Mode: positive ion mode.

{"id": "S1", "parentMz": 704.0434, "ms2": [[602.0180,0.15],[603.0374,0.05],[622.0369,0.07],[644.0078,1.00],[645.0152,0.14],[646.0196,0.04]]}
Candidate ion formulas, none certain: C19H22ClF3N3O20+, score 0.89. If right, neutral C19H21ClF3N3O20, [M+H]+. Assuming C19H22ClF3N3O20+: fragment formulas: 644.0078 C16H17ClF2N3O20+, 602.0180 C14H15F3N3O20+. RT = 141 s

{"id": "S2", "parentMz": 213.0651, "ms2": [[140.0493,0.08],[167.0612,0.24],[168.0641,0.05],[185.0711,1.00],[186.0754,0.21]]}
Mass differences fit CO to 185.0711. Candidate ion formulas, none certain: C12H9N2O2+, score 0.48. RT = 153 s

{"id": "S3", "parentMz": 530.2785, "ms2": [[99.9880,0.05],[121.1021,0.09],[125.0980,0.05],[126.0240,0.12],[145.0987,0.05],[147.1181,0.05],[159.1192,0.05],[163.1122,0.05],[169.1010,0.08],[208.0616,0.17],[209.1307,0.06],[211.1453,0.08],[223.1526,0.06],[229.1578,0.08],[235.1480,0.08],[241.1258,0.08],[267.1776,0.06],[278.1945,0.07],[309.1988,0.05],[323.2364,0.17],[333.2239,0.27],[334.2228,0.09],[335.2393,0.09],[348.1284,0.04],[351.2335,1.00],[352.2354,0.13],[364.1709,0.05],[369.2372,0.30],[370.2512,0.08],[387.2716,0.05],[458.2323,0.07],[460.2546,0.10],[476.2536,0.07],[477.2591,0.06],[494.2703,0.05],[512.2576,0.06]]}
Tentative composition C26H44NO8S+. RT = 230 s

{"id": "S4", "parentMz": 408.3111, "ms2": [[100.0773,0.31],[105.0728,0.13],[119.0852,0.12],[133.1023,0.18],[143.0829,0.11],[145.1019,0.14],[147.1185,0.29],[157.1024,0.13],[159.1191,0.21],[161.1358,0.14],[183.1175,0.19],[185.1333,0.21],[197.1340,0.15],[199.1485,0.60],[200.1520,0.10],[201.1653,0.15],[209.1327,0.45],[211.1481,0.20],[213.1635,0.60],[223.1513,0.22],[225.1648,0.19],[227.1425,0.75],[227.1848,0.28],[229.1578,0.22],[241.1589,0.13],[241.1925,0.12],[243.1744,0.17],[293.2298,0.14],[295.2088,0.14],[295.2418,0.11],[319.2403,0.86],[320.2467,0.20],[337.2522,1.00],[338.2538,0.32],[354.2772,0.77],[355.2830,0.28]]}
Low-mass fragments fit 119.0852 C9H11+. RT = 272 s

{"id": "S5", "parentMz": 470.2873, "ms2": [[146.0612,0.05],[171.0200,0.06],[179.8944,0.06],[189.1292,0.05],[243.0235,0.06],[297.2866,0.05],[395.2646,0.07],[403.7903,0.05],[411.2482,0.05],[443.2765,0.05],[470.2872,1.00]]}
The ion is C26H41NNaO5+. Another ion of the same compound would help confirm this. RT = 283 s

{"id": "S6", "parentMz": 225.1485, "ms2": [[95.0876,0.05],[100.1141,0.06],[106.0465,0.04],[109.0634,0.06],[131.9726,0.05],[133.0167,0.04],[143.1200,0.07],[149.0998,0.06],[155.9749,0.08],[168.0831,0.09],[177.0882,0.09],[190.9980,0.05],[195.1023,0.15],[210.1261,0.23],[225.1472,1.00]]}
Tentative composition C13H21O3+. RT = 286 s

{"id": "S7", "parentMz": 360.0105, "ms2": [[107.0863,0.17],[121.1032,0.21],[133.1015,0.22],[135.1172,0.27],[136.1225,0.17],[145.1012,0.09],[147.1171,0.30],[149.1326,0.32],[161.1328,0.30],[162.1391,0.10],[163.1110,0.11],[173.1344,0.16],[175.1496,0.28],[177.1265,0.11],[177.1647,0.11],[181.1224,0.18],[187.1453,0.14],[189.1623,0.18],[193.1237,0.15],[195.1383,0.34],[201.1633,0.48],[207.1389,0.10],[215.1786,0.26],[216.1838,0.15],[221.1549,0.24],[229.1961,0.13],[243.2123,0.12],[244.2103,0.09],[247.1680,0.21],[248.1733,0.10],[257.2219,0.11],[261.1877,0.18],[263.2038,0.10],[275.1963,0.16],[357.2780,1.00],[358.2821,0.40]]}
Low-mass fragments fit 149.1326 C11H17+, 147.1171 C11H15+, 145.1012 C11H13+, 135.1172 C10H15+, 133.1015 C10H13+. RT = 301 s

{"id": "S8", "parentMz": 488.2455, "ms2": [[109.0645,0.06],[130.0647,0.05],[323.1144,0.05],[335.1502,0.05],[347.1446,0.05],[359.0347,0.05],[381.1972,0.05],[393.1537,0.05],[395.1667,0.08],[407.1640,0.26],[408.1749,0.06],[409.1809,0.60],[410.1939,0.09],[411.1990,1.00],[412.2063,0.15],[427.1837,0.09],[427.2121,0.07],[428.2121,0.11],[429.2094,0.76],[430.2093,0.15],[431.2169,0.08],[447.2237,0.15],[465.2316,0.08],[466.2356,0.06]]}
Low-mass fragments fit 130.0647 C9H8N+, 109.0645 C7H9O+. RT = 302 s

{"id": "S9", "parentMz": 785.5936, "ms2": [[107.0863,0.04,"C8H11+"],[161.1340,0.05],[175.1473,0.08,"C13H19+"],[181.1216,0.06,"C11H17O2+"],[189.1627,0.03],[195.1355,0.09],[201.1628,0.08],[215.1785,0.06,"C16H23+"],[221.1516,0.03],[229.1911,0.05],[235.1625,0.05],[243.2122,0.04],[247.1672,0.05],[257.2226,0.05],[275.2029,0.04],[321.2561,0.03],[339.2696,0.12],[340.2707,0.03],[356.2948,0.26],[357.2785,1.00,"C24H37O2+"],[358.2812,0.14],[359.2820,0.04]]}
Tentative composition C48H81O8+. Confidence 0.80. RT = 303 s

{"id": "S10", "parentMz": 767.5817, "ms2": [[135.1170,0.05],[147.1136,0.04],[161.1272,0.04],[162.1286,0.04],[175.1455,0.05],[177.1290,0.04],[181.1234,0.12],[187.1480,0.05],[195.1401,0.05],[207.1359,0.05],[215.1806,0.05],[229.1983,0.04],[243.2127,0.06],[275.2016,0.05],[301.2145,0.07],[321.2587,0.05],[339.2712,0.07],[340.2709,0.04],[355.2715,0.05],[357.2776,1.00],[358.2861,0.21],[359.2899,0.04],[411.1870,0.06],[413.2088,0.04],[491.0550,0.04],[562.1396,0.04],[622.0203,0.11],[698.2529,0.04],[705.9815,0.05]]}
Tentative composition C48H79O7+. Another ion of the same compound would help confirm this. RT = 303 s

{"id": "S11", "parentMz": 298.2737, "ms2": [[95.0810,0.06],[105.0687,0.08],[108.0822,0.05],[109.1049,0.05],[110.0981,0.08],[121.1067,0.06],[122.0992,0.04],[133.1015,0.07,"C10H13+ (C8H23NO2 lost)"],[135.1169,0.07,"C10H15+ (C8H21NO2 lost)"],[158.9282,0.04],[159.1168,0.05,"C12H15+ (C6H21NO2 lost)"],[190.1601,0.05],[199.0194,0.05],[208.9806,0.04],[215.0786,0.04],[250.2541,0.27],[251.2617,0.06],[262.2523,0.40,"C18H32N+ (2 H2O lost)"],[263.2603,0.05],[265.2384,0.04],[276.0312,0.04],[280.2640,1.00,"C18H34NO+ (H2O lost)"],[281.2686,0.22],[282.2885,0.04]]}
Ion C18H36NO2+, likely [M+H]+ of C18H35NO2; structure open. Confidence 0.94. RT = 308 s

{"id": "S12", "parentMz": 282.2789, "ms2": [[96.0805,0.05,"C6H10N+ (C12H26O lost)"],[106.0652,0.05],[107.0864,0.04,"C8H11+ (C10H25NO lost)"],[133.9897,0.04],[151.0209,0.04],[182.1888,0.06],[192.9711,0.05],[199.2358,0.04],[214.9380,0.04],[251.8452,0.04],[252.2688,0.51,"C17H34N+ (CH2O lost)"],[253.2711,0.07],[262.2612,0.04],[264.2674,0.29],[265.2766,0.09],[282.2801,1.00,"C18H36NO+ (precursor)"]]}
The ion is C18H36NO+. Confidence 0.99. RT = 328 s

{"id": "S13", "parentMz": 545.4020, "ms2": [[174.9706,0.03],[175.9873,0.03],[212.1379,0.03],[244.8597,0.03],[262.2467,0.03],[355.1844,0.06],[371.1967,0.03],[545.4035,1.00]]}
Tentative composition C28H58NaO8+. Another ion of the same compound would help confirm this. RT = 429 s

{"id": "S14", "parentMz": 754.5278, "ms2": [[119.0888,0.05,"C6H15S+"],[123.1180,0.03],[126.0206,0.11],[159.1178,0.08,"C12H15+"],[169.0973,0.05],[177.1242,0.03],[189.1556,0.03],[199.1035,0.04],[199.1504,0.05],[208.0691,0.06],[209.1331,0.06,"C16H17+"],[210.0609,0.04],[210.1404,0.06],[213.1625,0.05],[215.0937,0.04],[227.1440,0.21,"C16H19O+"],[227.1720,0.04],[228.1536,0.03],[233.1483,0.04],[241.1930,0.05],[263.1709,0.04],[295.2188,0.05],[302.1334,0.03],[319.2384,0.21],[320.2463,0.14],[337.2548,0.55],[338.2555,0.10],[352.1588,0.06,"C18H26NO4S+"],[386.2373,0.04],[462.2661,1.00],[463.2686,0.38],[464.2673,0.11,"C22H42NO7S+"],[464.3045,0.04,"C23H46NO6S+"],[558.4854,0.04],[710.9758,0.04],[716.0656,0.04]]}
Ion C42H76NO8S+, likely [M+H]+ of C42H75NO8S; structure open. Confidence 0.80. RT = 538 s.
Chance of each structure for C42H75NO8S [M+H]+: CCCCCCCCCCCCCCCC(=O)OC1CCC2(C)C(C1)CC(O)C1C2CC(O)C2(C)C(C(C)CCC(=O)NCCS(=O)(=O)O)CCC12 (in silico) 16%; CCCCCCCCCCCCCCCC(=O)OC1CC2CC(O)CCC2(C)C2CC(O)C3(C)C(C(C)CCC(=O)NCCS(=O)(=O)O)CCC3C12 (in silico) 3%; none of these 81%

{"id": "S15", "parentMz": 518.4930, "ms2": [[107.0881,0.04],[135.1124,0.03],[236.2412,0.03],[250.2545,0.18],[256.2608,0.05],[262.2539,1.00,"C18H32N+"],[263.2591,0.17],[264.2661,0.07],[280.2650,0.09]]}
Tentatively the lipid Cer 34:2;O2 (C34H65NO3, [M+H-H2O]+). A better scan would help confirm this. Confidence 0.61. RT = 539 s

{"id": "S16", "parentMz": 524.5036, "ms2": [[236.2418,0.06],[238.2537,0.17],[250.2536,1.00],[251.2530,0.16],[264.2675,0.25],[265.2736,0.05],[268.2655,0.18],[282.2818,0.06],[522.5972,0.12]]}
Candidate ion formulas, none certain: C33H66NO3+, score 0.22. RT = 549 s

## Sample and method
Species named by the depositors: Chordata
Instrument: maXis
Sample: method: C18 reverse phase, ESI positive, maXis Impact HD; health: no disease reported; animal group: mammal; material: feces (bile acid extract); extract: methanol (100%)
Data set: TEST Bile Acids
